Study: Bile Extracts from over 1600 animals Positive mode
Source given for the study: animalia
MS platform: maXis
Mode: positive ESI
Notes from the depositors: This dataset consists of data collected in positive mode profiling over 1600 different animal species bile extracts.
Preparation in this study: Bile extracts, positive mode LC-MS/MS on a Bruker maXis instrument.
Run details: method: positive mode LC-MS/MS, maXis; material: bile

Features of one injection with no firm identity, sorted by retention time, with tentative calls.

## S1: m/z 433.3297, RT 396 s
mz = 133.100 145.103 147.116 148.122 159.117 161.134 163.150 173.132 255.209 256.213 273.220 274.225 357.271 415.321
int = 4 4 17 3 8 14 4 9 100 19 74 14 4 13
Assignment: Tentatively Barbourgenin, CC1C2C(CC3C4CCC5CC(O)CCC5(C)C4CCC32C)OC12CCC(CO)CO2 or a related isomer (C27H44O4, [M+H]+).
Fragment ions: 147.116 C11H15+ | 159.117 C12H15+ | 161.134 C12H17+ | 173.132 C13H17+ | 255.209 C19H27+ | 273.220 C19H29O+ | 415.321 C27H43O3+ (loss of H2O)

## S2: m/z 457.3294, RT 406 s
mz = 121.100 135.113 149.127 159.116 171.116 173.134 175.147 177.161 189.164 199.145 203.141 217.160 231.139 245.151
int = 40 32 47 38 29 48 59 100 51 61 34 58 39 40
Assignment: Likely formula C29H44O4 ([M+H]+, ion C29H45O4+). Much of the strong signal is not assigned to this ion.

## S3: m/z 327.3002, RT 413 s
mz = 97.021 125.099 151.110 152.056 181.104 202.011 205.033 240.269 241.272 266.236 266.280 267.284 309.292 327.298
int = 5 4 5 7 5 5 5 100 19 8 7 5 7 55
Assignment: Ranked ion formulas (unconfirmed): C19H39N2O2+ (38% of fragment height). If right, neutral C19H38N2O2, [M+H]+. Assuming C19H39N2O2+: assigned ions: 309.292 C19H37N2O+, 240.269 C16H34N+.

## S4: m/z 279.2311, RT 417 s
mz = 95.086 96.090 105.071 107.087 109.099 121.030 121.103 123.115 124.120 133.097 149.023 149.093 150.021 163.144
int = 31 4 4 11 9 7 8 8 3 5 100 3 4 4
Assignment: Ion formula C18H31O2+; adduct and structure open. A better scan would help confirm this. Much of the strong signal is not assigned to this ion.

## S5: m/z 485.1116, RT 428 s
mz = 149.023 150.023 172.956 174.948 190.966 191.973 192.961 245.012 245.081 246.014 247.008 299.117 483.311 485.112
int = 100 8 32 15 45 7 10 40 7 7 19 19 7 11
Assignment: Ion formula probably C23H21F3N2NaO3S+. Another ion of the same compound would help confirm this.

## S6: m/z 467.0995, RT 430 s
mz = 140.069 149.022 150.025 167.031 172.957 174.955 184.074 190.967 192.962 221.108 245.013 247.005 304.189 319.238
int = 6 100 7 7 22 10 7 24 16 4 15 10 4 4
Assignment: Likely formula C23H24Cl2O6 ([M+H]+, ion C23H25Cl2O6+). Class: Benzene and substituted derivatives. Another ion of the same compound would help confirm this.
Fragment ions: 149.022 C8H5O3+ | 172.957 C7H3Cl2O+ | 174.955 C3H5Cl2O4+ | 190.967 C7H5Cl2O2+ | 221.108 C14H18Cl+

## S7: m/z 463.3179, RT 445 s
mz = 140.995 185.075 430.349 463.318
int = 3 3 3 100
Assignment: Ion formula C29H44NaO3+; adduct and structure open. Another ion of the same compound would help confirm this.

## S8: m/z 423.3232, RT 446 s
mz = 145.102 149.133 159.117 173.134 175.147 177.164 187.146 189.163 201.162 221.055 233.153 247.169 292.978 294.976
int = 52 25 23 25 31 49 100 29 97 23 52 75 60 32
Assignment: Ion formula C29H43O2+; adduct and structure open. A better scan would help confirm this.

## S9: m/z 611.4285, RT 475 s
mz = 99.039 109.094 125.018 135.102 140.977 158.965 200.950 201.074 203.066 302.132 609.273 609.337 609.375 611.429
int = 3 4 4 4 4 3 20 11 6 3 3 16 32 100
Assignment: Ion formula probably C36H60NaO6+. A better scan would help confirm this.

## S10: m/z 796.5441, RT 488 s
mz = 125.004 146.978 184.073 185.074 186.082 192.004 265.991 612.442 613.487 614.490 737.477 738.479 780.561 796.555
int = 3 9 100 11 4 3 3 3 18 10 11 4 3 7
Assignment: Ion formula probably C42H80NNaO9P+.
Fragment ions: 737.477 C39H71NaO9P+ (loss of C3H9N) | 796.555 C42H80NNaO9P+ (precursor)

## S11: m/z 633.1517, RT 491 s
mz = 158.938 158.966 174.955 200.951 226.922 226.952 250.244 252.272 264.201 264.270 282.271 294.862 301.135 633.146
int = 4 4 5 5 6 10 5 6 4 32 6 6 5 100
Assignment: Likely siloxane background ion. A better scan would help confirm this.

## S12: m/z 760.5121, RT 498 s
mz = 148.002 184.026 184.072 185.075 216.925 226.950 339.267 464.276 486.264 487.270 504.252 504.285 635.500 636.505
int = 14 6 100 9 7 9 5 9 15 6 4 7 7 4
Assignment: Likely the lipid PS 34:2 (C40H74NO10P, [M+H]+).
Fragment ions: 184.072 C5H15NO4P+ | 464.276 C22H43NO7P+ | 486.264 C24H41NO7P+ | 635.500 C35H72O7P+

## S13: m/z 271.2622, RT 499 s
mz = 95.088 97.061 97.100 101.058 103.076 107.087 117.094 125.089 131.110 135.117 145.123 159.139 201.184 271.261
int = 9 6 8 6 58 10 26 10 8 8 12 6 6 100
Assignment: Likely Methyl hexadecanoate, CCCCCCCCCCCCCCCC(=O)OC or a close isomer (C17H34O2, [M+H]+). Class: Fatty Acyls.
Candidates for C17H34O2 [M+H]+, with the chance of each: Methyl hexadecanoate, CCCCCCCCCCCCCCCC(=O)OC, p=0.28 | something else, p=0.72
Fragment ions: 97.100 C7H13+ | 101.058 C5H9O2+ | 103.076 C5H11O2+ | 107.087 C8H11+ | 135.117 C10H15+ | 145.123 C8H17O2+ | 159.139 C9H19O2+ | 201.184 C12H25O2+ (loss of C5H10) | 271.261 C17H35O2+ (precursor)

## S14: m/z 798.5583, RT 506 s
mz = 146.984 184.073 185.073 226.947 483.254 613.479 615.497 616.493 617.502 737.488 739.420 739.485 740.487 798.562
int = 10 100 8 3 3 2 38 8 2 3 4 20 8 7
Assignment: Likely the lipid PC 36:4;O (C44H80NO9P, [M+H]+). A better scan would help confirm this.
Fragment ions: 146.984 C4H4O4P+ | 184.073 C5H15NO4P+ | 615.497 C39H67O5+ | 616.493 C38H66NO5+ | 739.485 C41H72O9P+ (loss of C3H9N) | 798.562 C44H81NO9P+ (precursor)

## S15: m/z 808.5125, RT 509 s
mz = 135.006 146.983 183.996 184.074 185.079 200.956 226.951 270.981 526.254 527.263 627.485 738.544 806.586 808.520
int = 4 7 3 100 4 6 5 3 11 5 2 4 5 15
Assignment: A weak lead: PC 36:7;O2, C44H74NO10P, [M+H]+. A better scan would help confirm this.
Fragment ions: 146.983 C4H4O4P+ | 184.074 C5H15NO4P+ | 526.254 C26H41NO8P+ | 808.520 C44H75NO10P+ (precursor)

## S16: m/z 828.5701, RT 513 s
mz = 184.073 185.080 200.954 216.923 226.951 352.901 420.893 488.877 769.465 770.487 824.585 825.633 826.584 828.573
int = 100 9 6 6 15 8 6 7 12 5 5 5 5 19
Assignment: Ion formula probably C45H83NO10P+.
Fragment ions: 184.073 C5H15NO4P+ | 828.573 C45H83NO10P+ (precursor)

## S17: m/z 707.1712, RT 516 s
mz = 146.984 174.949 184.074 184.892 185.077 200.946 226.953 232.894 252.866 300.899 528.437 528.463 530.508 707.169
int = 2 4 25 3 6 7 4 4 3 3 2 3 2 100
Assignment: Likely siloxane background ion. A better scan would help confirm this.

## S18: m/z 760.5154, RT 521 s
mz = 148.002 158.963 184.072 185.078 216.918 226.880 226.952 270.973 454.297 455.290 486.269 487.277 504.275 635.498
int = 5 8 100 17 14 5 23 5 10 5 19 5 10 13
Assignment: Likely the lipid PS 34:2 (C40H74NO10P, [M+H]+). A better scan would help confirm this.
Fragment ions: 184.072 C5H15NO4P+ | 455.290 C25H44O5P+ | 504.275 C24H43NO8P+ | 635.498 C35H72O7P+

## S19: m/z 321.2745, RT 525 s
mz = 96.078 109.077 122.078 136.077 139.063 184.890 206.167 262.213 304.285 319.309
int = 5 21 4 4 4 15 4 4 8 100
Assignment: Ion formula probably C19H38NaO2+. Another ion of the same compound would help confirm this. Much of the strong signal is not assigned to this ion.

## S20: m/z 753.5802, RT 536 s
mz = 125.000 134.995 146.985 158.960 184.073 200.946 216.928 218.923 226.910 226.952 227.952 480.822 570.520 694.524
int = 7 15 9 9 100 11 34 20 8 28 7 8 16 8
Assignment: Ion formula probably C41H83N2NaO6P+. A better scan would help confirm this.
Fragment ions: 134.995 C2H4N2O3P+ | 146.985 C4H4O4P+

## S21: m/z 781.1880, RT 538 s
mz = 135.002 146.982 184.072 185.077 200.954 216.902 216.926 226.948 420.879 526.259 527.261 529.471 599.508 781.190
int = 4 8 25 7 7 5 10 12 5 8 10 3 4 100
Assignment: Likely siloxane background ion. A better scan would help confirm this.

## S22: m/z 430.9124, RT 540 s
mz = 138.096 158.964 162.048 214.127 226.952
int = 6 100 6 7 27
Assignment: Likely inorganic or metal-containing ion.

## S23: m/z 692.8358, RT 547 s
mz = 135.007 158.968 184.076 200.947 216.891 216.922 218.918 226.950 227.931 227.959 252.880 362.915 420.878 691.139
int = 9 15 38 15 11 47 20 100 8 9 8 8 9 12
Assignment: Likely inorganic or metal-containing ion.

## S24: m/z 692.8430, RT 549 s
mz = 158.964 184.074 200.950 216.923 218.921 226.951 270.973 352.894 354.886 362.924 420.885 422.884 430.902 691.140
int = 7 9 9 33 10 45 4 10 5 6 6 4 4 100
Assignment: Likely inorganic or metal-containing ion.

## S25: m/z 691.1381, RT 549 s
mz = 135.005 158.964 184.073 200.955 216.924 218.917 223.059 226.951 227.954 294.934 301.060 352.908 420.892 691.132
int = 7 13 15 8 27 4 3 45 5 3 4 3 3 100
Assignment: Likely inorganic or metal-containing ion. A better scan would help confirm this.

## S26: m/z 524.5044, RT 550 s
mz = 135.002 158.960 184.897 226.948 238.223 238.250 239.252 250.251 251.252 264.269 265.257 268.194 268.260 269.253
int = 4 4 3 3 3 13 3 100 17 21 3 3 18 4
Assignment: A weak lead: Cer 33:1;O2, C33H65NO3, [M+H]+. A better scan would help confirm this.
Fragment ions: 250.251 C17H32N+ | 264.269 C18H34N+

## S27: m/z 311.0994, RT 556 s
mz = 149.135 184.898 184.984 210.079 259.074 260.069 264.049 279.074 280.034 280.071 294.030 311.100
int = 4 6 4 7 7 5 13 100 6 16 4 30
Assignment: [M+H]+ of C15H13F3N2O2; best candidate, uncertain: COC(=O)c1cccnc1Nc1cccc(C(F)(F)F)c1C.
Candidates for C15H13F3N2O2 [M+H]+, with the chance of each: COC(=O)c1cccnc1Nc1cccc(C(F)(F)F)c1C, p=0.69 | something else, p=0.31
Fragment ions: 279.074 C14H10F3N2O+ (loss of CH4O) | 311.100 C15H14F3N2O2+ (precursor)

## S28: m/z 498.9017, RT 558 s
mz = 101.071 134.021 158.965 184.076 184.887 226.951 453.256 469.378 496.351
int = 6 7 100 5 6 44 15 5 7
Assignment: Likely inorganic or metal-containing ion.

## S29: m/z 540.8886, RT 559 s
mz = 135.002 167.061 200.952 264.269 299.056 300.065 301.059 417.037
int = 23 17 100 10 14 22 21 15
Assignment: Likely inorganic or metal-containing ion. A better scan would help confirm this.
